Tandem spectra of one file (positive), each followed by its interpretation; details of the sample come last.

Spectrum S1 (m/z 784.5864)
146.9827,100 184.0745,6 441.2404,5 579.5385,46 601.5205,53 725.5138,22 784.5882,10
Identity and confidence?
Mass differences fit C3H9N to 725.5138. Ion formula probably C42H84NNaO8P+. Estimated probability 0.63. tR 1330 s.

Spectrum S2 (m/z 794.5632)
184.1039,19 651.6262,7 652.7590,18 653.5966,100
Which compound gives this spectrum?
Ion formula probably C45H79NO8P+. The selected precursor is its M+2 isotope peak. tR 1249 s.

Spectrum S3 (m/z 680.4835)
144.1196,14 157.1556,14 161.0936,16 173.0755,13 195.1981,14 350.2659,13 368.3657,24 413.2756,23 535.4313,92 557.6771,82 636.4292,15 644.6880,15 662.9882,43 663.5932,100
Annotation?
Ion formula probably C42H67NO4P+. This ion alone may not settle the call. Some main peaks are unassigned, so the spectrum may be mixed. tR 1283 s.

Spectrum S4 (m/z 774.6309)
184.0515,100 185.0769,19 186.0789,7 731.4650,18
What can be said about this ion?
Ion formula probably C44H87NO7P+. The selected precursor is its M+2 isotope peak. Estimated probability 0.57. tR 1313 s.

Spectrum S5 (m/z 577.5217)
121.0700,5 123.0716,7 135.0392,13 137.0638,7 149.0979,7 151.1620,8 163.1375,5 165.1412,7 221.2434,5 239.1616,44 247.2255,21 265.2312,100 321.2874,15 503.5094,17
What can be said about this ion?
Ion formula probably C37H69O4+. A better scan would help confirm this. Some main peaks are unassigned, so the spectrum may be mixed. tR 1262 s.

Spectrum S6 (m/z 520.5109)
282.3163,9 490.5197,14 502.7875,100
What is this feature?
Likely inorganic or metal-containing ion. A better scan would help confirm this. Estimated probability 0.78. tR 1258 s.

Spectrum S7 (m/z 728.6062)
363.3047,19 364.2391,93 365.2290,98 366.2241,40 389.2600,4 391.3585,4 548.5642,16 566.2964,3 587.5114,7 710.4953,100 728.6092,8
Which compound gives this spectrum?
Ion formula probably C42H82NO8+. A better scan would help confirm this. tR 1271 s.

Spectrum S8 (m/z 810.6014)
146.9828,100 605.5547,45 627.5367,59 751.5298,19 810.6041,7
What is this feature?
Mass differences fit C3H9N to 751.5298. The ion is C44H86NNaO8P+. A better scan would help confirm this. Estimated probability 0.92. tR 1332 s.

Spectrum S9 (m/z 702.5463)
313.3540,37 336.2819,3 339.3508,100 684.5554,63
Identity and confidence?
Tentatively the lipid PE 34:0 (C39H78NO8P, [M+H-H2O]+). Estimated probability 0.63. tR 1312 s.

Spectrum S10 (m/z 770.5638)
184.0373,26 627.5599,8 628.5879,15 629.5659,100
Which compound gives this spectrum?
Ion formula probably C43H79NO8P+. The selected precursor is its M+2 isotope peak. tR 1275 s.

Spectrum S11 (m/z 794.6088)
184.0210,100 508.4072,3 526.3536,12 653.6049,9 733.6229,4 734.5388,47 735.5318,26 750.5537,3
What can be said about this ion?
Ion formula probably C46H85NO7P+. A better scan would help confirm this. Some main peaks are unassigned, so the spectrum may be mixed. tR 1303 s.

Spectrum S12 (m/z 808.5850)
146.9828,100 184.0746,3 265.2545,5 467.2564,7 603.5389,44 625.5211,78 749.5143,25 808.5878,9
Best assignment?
The ion is C44H84NNaO8P+. Estimated probability 0.95. tR 1247 s.

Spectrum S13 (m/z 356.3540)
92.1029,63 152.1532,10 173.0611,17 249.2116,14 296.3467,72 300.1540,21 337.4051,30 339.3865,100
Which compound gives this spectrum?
The ion is C22H46NO2+. Some main peaks are unassigned, so the spectrum may be mixed. tR 1289 s.

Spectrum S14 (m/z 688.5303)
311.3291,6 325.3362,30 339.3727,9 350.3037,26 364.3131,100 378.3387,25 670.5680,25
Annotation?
C38H75NO7P+; most likely C38H74NO7P as [M+H]+. No structure assigned. A better scan would help confirm this. Estimated probability 0.93. tR 1271 s.

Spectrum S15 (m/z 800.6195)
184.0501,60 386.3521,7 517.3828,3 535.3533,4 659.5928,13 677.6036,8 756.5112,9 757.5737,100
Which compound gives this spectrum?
Ion formula probably C45H87NO8P+. A better scan would help confirm this. tR 1310 s.

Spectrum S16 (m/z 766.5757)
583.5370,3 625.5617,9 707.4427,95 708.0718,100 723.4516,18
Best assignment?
Ion formula probably C44H81NO7P+. A better scan would help confirm this. Some main peaks are unassigned, so the spectrum may be mixed. tR 1292 s.

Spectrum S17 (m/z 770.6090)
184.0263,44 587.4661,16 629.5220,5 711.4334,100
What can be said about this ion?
Ion formula probably C44H85NO7P+. Some main peaks are unassigned, so the spectrum may be mixed. tR 1261 s.

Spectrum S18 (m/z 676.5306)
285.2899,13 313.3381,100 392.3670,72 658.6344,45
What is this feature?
Ion formula probably C37H75NO7P+. Some main peaks are unassigned, so the spectrum may be mixed. tR 1311 s.

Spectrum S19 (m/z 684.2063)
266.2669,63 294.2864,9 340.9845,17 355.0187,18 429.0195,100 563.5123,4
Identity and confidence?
Likely siloxane background ion. A better scan would help confirm this. Estimated probability 0.93. tR 1320 s.

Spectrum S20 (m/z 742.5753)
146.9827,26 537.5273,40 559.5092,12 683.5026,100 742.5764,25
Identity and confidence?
Mass differences fit C3H9N to 683.5026. C40H82NNaO7P+; most likely C40H82NO7P as [M+Na]+. No structure assigned. Estimated probability 0.95. tR 1299 s.

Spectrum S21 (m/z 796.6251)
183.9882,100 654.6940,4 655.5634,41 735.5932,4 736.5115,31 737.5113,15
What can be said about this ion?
Ion formula probably C46H87NO7P+. tR 1317 s.

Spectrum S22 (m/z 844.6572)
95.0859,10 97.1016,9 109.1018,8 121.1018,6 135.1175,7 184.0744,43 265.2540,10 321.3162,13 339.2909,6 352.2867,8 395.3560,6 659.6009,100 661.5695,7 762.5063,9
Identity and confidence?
Fragments with one fitting formula: 109.1018 C8H13+, 97.1016 C7H13+, 95.0859 C7H11+. No confident formula. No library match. tR 1258 s.

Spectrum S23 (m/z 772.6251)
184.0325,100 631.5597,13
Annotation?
Tentatively the lipid PC O-36:2 (C44H86NO7P, [M+H]+). A better scan would help confirm this. Estimated probability 0.63. tR 1324 s.

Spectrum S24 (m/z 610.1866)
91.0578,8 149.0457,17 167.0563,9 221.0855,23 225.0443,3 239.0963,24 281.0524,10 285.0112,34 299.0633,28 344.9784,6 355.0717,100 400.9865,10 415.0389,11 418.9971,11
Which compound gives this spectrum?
Likely siloxane background ion. Estimated probability 0.95. tR 1244 s.

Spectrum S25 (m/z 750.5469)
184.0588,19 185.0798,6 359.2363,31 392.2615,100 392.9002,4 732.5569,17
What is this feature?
Ion formula probably C43H77NO7P+. Estimated probability 0.80. tR 1262 s.

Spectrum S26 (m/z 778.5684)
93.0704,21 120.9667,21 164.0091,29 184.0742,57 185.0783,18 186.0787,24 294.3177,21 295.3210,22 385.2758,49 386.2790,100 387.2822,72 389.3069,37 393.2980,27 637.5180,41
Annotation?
Ion formula probably C45H79NO7P+. The selected precursor is its M+2 isotope peak. Estimated probability 0.52. tR 1300 s.

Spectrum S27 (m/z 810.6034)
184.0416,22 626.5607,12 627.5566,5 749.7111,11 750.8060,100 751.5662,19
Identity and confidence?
The ion is C46H85NO8P+. A better scan would help confirm this. Some main peaks are unassigned, so the spectrum may be mixed. tR 1251 s.

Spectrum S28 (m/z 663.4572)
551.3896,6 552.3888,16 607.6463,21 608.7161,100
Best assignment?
The ion is C42H64O4P+. A better scan would help confirm this. Some main peaks are unassigned, so the spectrum may be mixed. tR 1281 s.

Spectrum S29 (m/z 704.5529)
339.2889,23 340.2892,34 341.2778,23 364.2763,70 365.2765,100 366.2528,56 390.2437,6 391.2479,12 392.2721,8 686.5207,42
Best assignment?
Ion formula probably C39H77NO7P+. The selected precursor is its M+2 isotope peak. tR 1315 s.

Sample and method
Organism or sample type: Homo sapiens
Mass spectrometer: LTQ Orbitrap Velos
Preparation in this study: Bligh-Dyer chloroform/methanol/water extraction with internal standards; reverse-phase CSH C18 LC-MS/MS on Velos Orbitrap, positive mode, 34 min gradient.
Sample: strain: HEK293T; time: 48 h; material: cells; treatment: viral protein NSP5 plasmid
Study: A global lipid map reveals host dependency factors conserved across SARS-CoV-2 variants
